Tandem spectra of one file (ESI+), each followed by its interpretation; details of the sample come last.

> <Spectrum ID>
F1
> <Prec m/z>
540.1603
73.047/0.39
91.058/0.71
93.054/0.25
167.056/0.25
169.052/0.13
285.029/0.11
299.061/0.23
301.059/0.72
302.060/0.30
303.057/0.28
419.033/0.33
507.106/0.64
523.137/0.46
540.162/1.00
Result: No annotation. Observed at 21.8 min.

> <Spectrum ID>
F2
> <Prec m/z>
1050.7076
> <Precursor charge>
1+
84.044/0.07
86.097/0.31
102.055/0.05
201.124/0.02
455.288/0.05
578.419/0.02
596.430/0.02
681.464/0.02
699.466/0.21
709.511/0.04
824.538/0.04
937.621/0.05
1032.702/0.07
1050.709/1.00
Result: Peaks explained: 86.097 C5H12N+, 84.044 C4H6NO+. Tentatively CCC(C)CCCCCCCCCC1CC(=O)NC(CC(=O)O)C(=O)NC(CC(C)C)C(=O)NC(CC(C)C)C(=O)NC(C(C)C)C(=O)NC(CCC(=O)O)C(=O)NC(CC(C)C)C(=O)NC(CC(C)C)C(=O)O1 or a related isomer (C54H95N7O13, [M+H]+). Likely class: Peptidomimetics. Estimated probability 0.52. Observed at 21.5 min.

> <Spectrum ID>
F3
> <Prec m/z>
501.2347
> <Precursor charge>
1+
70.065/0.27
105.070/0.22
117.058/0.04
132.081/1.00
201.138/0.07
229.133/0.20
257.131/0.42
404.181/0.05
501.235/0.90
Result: Fragment formulas: 229.133 C14H17N2O+, 132.081 C9H10N+, 105.070 C8H9+, 70.065 C4H8N+. Tentative composition C25H33N4O7+. Estimated probability 0.66. Observed at 9.9 min.

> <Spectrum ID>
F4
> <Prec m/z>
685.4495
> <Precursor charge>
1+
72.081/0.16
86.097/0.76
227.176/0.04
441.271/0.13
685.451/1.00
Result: By mass alone: 86.097 C5H12N+, 72.081 C4H10N+. Commonly read as 86.097 (leucine or isoleucine immonium), though other structures fit. Observed at 18.5 min.

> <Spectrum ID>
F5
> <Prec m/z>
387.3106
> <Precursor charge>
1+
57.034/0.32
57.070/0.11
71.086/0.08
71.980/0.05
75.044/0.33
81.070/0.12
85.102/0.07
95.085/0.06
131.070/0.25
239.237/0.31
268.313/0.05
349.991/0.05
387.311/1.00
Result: Peaks explained: 239.237 C16H31O+, 131.070 C6H11O3+, 81.070 C6H9+, 75.044 C3H7O2+, 57.070 C4H9+, 57.034 C3H5O+. Tentative composition C22H43O5+. Observed at 19.6 min.

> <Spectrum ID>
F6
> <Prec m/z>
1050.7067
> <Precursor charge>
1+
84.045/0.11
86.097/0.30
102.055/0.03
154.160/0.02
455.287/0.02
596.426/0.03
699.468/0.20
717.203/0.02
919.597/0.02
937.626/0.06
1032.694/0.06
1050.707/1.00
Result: Main product ions: 102.055 C4H8NO2+, 86.097 C5H12N+, 84.045 C4H6NO+. Tentatively CCC(C)CCCCCCCCCC1CC(=O)NC(CC(=O)O)C(=O)NC(CC(C)C)C(=O)NC(CC(C)C)C(=O)NC(C(C)C)C(=O)NC(CCC(=O)O)C(=O)NC(CC(C)C)C(=O)NC(CC(C)C)C(=O)O1 or a related isomer (C54H95N7O13, [M+H]+). Estimated probability 0.52. Observed at 20.9 min.

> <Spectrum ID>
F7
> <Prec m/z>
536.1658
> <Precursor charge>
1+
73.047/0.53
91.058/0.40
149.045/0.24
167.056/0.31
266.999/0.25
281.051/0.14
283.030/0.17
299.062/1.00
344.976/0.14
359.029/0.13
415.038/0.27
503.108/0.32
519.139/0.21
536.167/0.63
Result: Precursor loses NH3 to 519.139. By mass alone: 149.045 C5H9O5+. Observed at 22.1 min.

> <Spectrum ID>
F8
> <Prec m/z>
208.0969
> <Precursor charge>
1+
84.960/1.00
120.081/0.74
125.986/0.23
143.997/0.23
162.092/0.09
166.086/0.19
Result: Precursor loses C2H2O to 166.086. Fragment formulas: 166.086 C9H12NO2+, 162.092 C10H12NO+, 120.081 C8H10N+. [M+H]+ of C11H13NO3: N-acetylphenylalanine, CC(=O)NC(Cc1ccccc1)C(=O)O. Much of the strong signal is not assigned to this ion. Observed at 11.9 min.

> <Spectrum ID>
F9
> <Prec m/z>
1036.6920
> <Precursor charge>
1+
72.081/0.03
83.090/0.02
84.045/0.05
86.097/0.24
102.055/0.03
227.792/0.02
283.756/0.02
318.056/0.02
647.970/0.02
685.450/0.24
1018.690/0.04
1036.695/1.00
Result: Main product ions: 102.055 C4H8NO2+, 86.097 C5H12N+, 84.045 C4H6NO+, 72.081 C4H10N+. Ion C53H94N7O13+, likely [M+H]+ of C53H93N7O13; structure open. Likely class: Peptidomimetics. Estimated probability 0.73. Observed at 21.5 min.
Possible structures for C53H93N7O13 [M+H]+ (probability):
Surfactin C, CC(C)CCCCCCCCCC1CC(O)=NC(CCC(=O)O)C(O)=NC(CC(C)C)C(O)=NC(CC(C)C)C(O)=NC(C(C)C)C(O)=NC(CC(=O)O)C(O)=NC(CC(C)C)C(O)=NC(CC(C)C)C(=O)O1 (10%)
CC(C)CCCCCCCCCCC1OC(=O)C(CC(C)C)NC(=O)C(CC(C)C)NC(=O)C(CC(=O)O)NC(=O)C(C(C)C)NC(=O)C(CC(C)C)NC(=O)C(CC(C)C)NC(=O)C(CCC(=O)O)NC1=O (6%)
other (84%)

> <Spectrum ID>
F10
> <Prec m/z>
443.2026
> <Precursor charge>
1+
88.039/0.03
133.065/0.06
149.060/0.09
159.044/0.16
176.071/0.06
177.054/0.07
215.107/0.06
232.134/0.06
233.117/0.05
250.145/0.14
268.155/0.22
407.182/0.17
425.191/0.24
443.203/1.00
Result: Precursor loses 2 H2O to 407.182. Fragments: 407.182 C20H27N2O7+, 268.155 C14H22NO4+. Ion formula C20H31N2O9+; adduct and structure open. Likely class: Carboxylic acids and derivatives. Estimated probability 0.97. Observed at 13.3 min.

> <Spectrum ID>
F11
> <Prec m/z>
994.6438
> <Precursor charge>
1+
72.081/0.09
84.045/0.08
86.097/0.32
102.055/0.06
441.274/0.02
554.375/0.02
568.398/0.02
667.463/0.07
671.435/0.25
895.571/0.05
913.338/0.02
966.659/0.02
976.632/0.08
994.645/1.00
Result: Tentatively CCCCCCCCCC1CC(=O)NC(CCC(=O)O)C(=O)NC(CC(C)C)C(=O)NC(CC(C)C)C(=O)NC(C(C)C)C(=O)NC(CC(=O)O)C(=O)NC(CC(C)C)C(=O)NC(CC(C)C)C(=O)O1 or a related isomer (C50H87N7O13, [M+H]+). Likely class: Peptidomimetics. Estimated probability 0.51. Observed at 19.9 min.
Possible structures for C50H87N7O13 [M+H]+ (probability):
CCCCCCCCCC1CC(=O)NC(CCC(=O)O)C(=O)NC(CC(C)C)C(=O)NC(CC(C)C)C(=O)NC(C(C)C)C(=O)NC(CC(=O)O)C(=O)NC(CC(C)C)C(=O)NC(CC(C)C)C(=O)O1 (29%)
Lipopeptide NO, CC(C)CCCCCCC1CC(=O)NC(CCC(=O)O)C(=O)NC(CC(C)C)C(=O)NC(CC(C)C)C(=O)NC(C(C)C)C(=O)NC(CC(=O)O)C(=O)NC(CC(C)C)C(=O)NC(CC(C)C)C(=O)O1 (25%)
CCC(C)CCCCCCC1CC(=O)NC(CCC(=O)O)C(=O)NC(CC(C)C)C(=O)NC(CC(C)C)C(=O)NC(C(C)C)C(=O)NC(CC(=O)O)C(=O)NC(CC(C)C)C(=O)NC(C(C)C)C(=O)O1 (9%)
other (37%)

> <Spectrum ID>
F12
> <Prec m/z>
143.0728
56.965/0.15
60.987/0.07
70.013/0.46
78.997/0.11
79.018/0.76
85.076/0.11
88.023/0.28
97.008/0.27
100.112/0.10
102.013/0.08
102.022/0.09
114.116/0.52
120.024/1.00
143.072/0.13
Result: Not annotated. Observed at 5.8 min.

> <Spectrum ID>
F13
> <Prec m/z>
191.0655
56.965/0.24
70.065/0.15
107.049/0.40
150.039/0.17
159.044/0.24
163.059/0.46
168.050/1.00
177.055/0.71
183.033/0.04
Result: Unknown. Observed at 6.3 min.

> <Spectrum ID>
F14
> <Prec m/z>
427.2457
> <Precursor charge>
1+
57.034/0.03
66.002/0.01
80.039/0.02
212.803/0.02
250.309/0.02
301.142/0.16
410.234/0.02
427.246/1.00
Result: Fragments: 301.142 C16H22NaO4+, 57.034 C3H5O+. Ion C24H36NaO5+, likely [M+Na]+ of C24H36O5; structure open. Estimated probability 0.70. Observed at 19.8 min.

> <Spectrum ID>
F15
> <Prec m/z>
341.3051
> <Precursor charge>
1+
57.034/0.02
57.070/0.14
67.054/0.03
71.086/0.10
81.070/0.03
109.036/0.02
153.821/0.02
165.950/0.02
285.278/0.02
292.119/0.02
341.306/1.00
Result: Fragment formulas: 71.086 C5H11+, 67.054 C5H7+, 57.070 C4H9+. Tentatively the lipid MG 18:0 (C21H42O4, [M+H-H2O]+). Estimated probability 0.53. Observed at 21.4 min.

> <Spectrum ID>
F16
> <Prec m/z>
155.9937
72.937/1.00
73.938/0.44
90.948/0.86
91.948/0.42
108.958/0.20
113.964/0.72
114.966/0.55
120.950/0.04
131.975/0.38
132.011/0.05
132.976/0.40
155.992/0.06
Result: Reads as inorganic or metal-containing ion. Estimated probability 0.80. Observed at 24.3 min.

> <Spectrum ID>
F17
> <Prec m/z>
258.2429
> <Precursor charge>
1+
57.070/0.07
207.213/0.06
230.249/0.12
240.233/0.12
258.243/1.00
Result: Precursor loses H2O to 240.233, CO to 230.249. Main product ions: 240.233 C15H30NO+, 230.249 C14H32NO+, 57.070 C4H9+. Ion C15H32NO2+, likely [M+H]+ of C15H31NO2; structure open. Estimated probability 0.85. Observed at 18.4 min.
Possible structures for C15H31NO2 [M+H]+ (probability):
tradecamide, CN(C)C(=O)CCCCCCCCCCCCO (17%)
other (83%)

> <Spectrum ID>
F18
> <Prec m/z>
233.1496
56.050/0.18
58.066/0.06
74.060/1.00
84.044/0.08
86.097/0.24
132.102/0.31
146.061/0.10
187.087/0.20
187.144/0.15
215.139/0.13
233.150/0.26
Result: Precursor loses H2O to 215.139, CH2O2 to 187.144. Ion C10H21N2O4+, likely [M+H]+ of C10H20N2O4; structure open. Likely class: Carboxylic acids and derivatives. Estimated probability 0.98. Observed at 6.0 min.
Possible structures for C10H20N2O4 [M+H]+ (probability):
Threonylleucine, CC(C)CC(NC(=O)C(N)C(C)O)C(=O)O (30%)
Thr-Ile, CCC(C)C(NC(=O)C(N)C(C)O)C(=O)O (10%)
other (60%)

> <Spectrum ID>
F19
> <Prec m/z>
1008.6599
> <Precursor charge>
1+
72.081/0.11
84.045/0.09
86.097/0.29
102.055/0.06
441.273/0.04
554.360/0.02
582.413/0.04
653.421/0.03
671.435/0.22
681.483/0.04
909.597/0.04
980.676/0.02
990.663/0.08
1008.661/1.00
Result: Peaks explained: 86.097 C5H12N+, 72.081 C4H10N+. Tentatively Digyalipopeptide A, CC(C)CCCCCCCCCC1CC(=O)NC(CCC(=O)O)C(=O)NC(C(C)C)C(=O)NC(CC(=O)O)C(=O)NC(CC(C)C)C(=O)NC(C(C)C)C(=O)NC(CC(C)C)C(=O)NC(C(C)C)C(=O)O1 or a related isomer (C51H89N7O13, [M+H]+). Estimated probability 0.51. Observed at 20.4 min.

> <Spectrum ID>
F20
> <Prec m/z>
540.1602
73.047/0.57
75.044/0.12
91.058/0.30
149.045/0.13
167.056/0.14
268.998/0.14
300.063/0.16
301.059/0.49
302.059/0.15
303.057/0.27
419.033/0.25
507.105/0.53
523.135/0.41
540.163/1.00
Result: Precursor loses NH3 to 523.135. By mass alone: 149.045 C5H9O5+, 75.044 C3H7O2+. Observed at 21.0 min.

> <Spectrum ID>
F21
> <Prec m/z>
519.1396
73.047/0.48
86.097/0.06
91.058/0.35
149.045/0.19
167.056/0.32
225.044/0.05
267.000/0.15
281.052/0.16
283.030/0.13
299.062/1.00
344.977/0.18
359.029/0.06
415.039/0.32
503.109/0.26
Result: By mass alone: 149.045 C5H9O5+, 86.097 C5H12N+. Observed at 21.5 min.

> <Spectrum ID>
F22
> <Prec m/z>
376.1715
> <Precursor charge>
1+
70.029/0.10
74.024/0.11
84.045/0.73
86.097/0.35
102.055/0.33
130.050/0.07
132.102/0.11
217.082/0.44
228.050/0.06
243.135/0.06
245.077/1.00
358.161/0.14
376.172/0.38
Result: Precursor loses H2O to 358.161. Main product ions: 245.077 C9H13N2O6+, 217.082 C8H13N2O5+, 84.045 C4H6NO+. Tentatively Asp-Glu-Leu, CC(C)CC(NC(=O)C(CCC(=O)O)NC(=O)C(N)CC(=O)O)C(=O)O or a related isomer (C15H25N3O8, [M+H]+). Estimated probability 0.50. Observed at 5.9 min.
Possible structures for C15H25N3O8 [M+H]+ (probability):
Asp-Glu-Ile, CCC(C)C(NC(=O)C(CCC(=O)O)NC(=O)C(N)CC(=O)O)C(=O)O (9%)
Asp-Glu-Leu, CC(C)CC(NC(=O)C(CCC(=O)O)NC(=O)C(N)CC(=O)O)C(=O)O (8%)
other (83%)

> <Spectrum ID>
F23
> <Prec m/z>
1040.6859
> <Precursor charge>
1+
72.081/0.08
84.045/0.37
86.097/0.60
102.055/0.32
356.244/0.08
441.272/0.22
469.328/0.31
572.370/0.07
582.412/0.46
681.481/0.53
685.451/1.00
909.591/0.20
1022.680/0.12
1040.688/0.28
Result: Peaks explained: 909.591 C46H81N6O12+, 441.272 C21H37N4O6+, 102.055 C4H8NO2+, 86.097 C5H12N+, 84.045 C4H6NO+, 72.081 C4H10N+. Tentative composition C52H94N7O14+. Estimated probability 0.76. Observed at 18.9 min.

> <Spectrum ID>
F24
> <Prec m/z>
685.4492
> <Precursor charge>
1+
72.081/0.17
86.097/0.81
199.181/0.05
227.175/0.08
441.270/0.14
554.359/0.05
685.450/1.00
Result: By mass alone: 86.097 C5H12N+, 72.081 C4H10N+. Commonly read as 86.097 (leucine or isoleucine immonium), though other structures fit. Observed at 19.2 min.

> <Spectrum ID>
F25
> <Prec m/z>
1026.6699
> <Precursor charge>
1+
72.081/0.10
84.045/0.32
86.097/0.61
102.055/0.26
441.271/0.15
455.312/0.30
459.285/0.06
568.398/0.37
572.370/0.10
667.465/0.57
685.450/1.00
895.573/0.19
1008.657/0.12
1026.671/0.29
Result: Fragments: 455.312 C24H43N2O6+, 86.097 C5H12N+, 84.045 C4H6NO+. Tentative composition C51H92N7O14+. Estimated probability 0.64. Observed at 18.5 min.

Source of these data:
Sample origin: Camellia sinensis
Mass spectrometer: Thermo Q-Exactive Focus
Preparation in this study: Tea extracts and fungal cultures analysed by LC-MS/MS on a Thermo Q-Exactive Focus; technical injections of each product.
Material: dark tea leaves
Study: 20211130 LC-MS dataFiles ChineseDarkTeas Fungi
